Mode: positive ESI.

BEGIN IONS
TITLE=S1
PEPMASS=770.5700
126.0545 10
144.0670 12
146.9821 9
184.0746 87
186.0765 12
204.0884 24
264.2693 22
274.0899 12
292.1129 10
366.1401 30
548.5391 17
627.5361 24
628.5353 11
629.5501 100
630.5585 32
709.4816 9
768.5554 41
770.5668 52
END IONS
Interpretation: Best ion formula, uncertain: C43H81NO8P+. Class: Glycerophospholipids. It comes off at 10.1 min.
Peak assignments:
m/z 126.0545 C6H8NO2+
m/z 264.2693 C18H34N+
m/z 548.5391 C36H70NO2+
m/z 627.5361 C41H71O4+
m/z 629.5501 C41H73O4+
m/z 630.5585 C37H77NO4P+
m/z 770.5668 C43H81NO8P+ (precursor)

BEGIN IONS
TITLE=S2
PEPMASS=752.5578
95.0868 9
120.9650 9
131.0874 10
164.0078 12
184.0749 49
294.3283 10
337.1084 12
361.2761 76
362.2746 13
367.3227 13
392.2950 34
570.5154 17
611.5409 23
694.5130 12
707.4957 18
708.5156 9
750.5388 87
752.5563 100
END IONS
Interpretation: Best ion formula, uncertain: C43H79NO7P+. It comes off at 10.1 min.
Peak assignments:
m/z 184.0749 C12H10NO+
m/z 611.5409 C41H71O3+
m/z 694.5130 C40H73NO6P+
m/z 752.5563 C43H79NO7P+ (precursor)

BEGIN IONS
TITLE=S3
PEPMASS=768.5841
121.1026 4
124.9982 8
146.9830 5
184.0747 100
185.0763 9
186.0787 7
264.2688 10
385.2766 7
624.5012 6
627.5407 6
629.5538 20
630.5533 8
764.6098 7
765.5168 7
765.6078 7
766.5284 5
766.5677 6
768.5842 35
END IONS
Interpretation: Best ion formula, uncertain: C44H81NO7P+. What was isolated is the M+2 isotope of that ion. It comes off at 10.4 min.

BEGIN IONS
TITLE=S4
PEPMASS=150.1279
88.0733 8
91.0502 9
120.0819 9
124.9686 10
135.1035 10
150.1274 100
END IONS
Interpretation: Ion formula C10H16N+; adduct and structure open. It comes off at 10.6 min.

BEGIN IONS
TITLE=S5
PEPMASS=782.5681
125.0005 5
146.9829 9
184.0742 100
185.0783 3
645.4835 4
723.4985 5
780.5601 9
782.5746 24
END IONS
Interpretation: Best ion formula, uncertain: C44H81NO8P+. Class: Glycerophospholipids. It comes off at 10.7 min.
Peak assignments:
m/z 125.0005 C2H6O4P+
m/z 184.0742 C5H15NO4P+
m/z 723.4985 C41H72O8P+
m/z 782.5746 C44H81NO8P+ (precursor)

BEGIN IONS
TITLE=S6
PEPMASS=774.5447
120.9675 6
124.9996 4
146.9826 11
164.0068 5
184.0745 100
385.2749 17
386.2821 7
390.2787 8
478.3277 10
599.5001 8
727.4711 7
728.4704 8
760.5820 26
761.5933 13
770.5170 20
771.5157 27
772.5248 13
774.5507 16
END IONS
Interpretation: Best ion formula, uncertain: C45H77NO7P+. It comes off at 11.3 min.
Peak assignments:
m/z 120.9675 C2H2O4P+
m/z 124.9996 C2H6O4P+
m/z 385.2749 C25H37O3+
m/z 478.3277 C24H49NO6P+
m/z 599.5001 C39H67O4+
m/z 774.5507 C45H77NO7P+ (precursor)

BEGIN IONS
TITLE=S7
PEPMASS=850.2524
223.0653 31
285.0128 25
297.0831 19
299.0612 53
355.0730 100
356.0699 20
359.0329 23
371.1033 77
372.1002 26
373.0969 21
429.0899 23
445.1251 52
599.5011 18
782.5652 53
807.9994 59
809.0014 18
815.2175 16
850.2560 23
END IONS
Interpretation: Likely siloxane background ion. A better scan would help confirm this. It comes off at 11.7 min.

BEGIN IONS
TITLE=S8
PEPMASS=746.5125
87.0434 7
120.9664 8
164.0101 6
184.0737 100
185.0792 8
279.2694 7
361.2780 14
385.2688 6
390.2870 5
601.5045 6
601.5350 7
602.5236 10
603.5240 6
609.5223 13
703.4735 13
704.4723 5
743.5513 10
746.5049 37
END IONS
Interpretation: Best ion formula, uncertain: C41H74NNaO7P+. It comes off at 11.8 min.
Peak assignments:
m/z 87.0434 C4H7O2+
m/z 279.2694 C19H35O+
m/z 361.2780 C26H35N+•
m/z 609.5223 C39H70NaO3+
m/z 746.5049 C41H74NNaO7P+ (precursor)

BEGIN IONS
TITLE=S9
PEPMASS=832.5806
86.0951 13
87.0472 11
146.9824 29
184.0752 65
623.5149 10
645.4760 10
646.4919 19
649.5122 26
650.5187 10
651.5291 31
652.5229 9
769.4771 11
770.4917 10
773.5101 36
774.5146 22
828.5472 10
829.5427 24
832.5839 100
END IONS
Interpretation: Likely formula C48H82NO8P ([M+H]+, ion C48H83NO8P+). A better scan would help confirm this. It comes off at 12.1 min.
Peak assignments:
m/z 184.0752 C12H10NO+
m/z 773.5101 C45H74O8P+
m/z 774.5146 C45H75O8P+•
m/z 832.5839 C48H83NO8P+ (precursor)

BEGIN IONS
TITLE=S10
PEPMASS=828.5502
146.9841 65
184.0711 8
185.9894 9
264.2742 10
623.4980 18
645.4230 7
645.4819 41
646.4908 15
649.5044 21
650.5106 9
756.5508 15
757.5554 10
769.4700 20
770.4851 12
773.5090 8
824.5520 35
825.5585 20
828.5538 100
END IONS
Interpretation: Tentatively the lipid PC O-38:7;O (C46H80NO8P, [M+Na]+). It comes off at 12.4 min.
Peak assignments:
m/z 146.9841 C4H4O4P+
m/z 645.4230 C36H63NaO6P+
m/z 770.4851 C43H72NaO8P+•
m/z 828.5538 C46H80NNaO8P+ (precursor)

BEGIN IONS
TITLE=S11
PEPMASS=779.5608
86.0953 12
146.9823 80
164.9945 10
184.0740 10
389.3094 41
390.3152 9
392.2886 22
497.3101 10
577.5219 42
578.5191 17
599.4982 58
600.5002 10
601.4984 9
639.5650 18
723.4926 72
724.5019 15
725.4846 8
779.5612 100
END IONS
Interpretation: Losses from the precursor: C6H12O6 to 599.4982. By mass alone: 86.0953 C5H12N+. It comes off at 12.7 min.

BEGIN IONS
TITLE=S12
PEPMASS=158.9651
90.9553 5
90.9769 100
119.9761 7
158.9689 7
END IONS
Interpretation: Likely salt cluster ion: C2H2O4Na3+. A better scan would help confirm this. It comes off at 13.4 min.

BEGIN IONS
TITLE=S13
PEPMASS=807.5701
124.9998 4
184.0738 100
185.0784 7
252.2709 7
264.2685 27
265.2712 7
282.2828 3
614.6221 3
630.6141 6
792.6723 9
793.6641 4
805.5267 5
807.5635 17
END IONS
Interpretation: Best ion formula, uncertain: C46H81NO8P+. What was isolated is the M+1 isotope of that ion. It comes off at 13.7 min.

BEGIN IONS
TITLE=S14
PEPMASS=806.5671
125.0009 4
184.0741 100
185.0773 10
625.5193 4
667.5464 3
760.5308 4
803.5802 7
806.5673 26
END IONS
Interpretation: Probably PC 38:6, C46H80NO8P, as [M+H]+. It comes off at 14.0 min.
Peak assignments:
m/z 184.0741 C5H15NO4P+
m/z 760.5308 C44H75NO7P+
m/z 806.5673 C46H81NO8P+ (precursor)

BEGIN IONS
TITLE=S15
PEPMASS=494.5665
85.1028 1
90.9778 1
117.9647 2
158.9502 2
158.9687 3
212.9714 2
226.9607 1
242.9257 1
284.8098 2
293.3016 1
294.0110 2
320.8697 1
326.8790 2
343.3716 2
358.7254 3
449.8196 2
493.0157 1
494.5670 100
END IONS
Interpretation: Best ion formula, uncertain: C34H72N+. It comes off at 14.2 min.

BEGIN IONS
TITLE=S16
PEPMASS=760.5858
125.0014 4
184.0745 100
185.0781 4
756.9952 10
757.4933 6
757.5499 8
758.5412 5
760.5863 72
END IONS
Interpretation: Likely formula C42H82NO8P ([M+H]+, ion C42H83NO8P+). A better scan would help confirm this. It comes off at 14.4 min.

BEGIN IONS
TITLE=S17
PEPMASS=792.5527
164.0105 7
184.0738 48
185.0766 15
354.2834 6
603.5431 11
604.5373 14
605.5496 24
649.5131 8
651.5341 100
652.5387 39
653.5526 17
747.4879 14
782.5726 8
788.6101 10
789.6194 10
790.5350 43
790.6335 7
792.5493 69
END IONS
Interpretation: Best ion formula, uncertain: C45H79NO8P+. It comes off at 14.6 min.
Peak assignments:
m/z 164.0105 C4H7NO4P+
m/z 184.0738 C5H15NO4P+
m/z 605.5496 C39H73O4+
m/z 651.5341 C43H71O4+
m/z 653.5526 C43H73O4+
m/z 792.5493 C45H79NO8P+ (precursor)

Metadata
Organism or sample type: Mus musculus
Acquired on: Bruker impact HD (Q-TOF)
Preparation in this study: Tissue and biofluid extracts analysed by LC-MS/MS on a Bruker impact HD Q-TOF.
This injection: treatment: poly(I:C) (maternal immune stimulation); time: embryonic day 17.5; material: maternal brain
Dataset: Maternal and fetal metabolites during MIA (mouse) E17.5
Tags: Microbiome, pregnancy, fetomaternal
Accession: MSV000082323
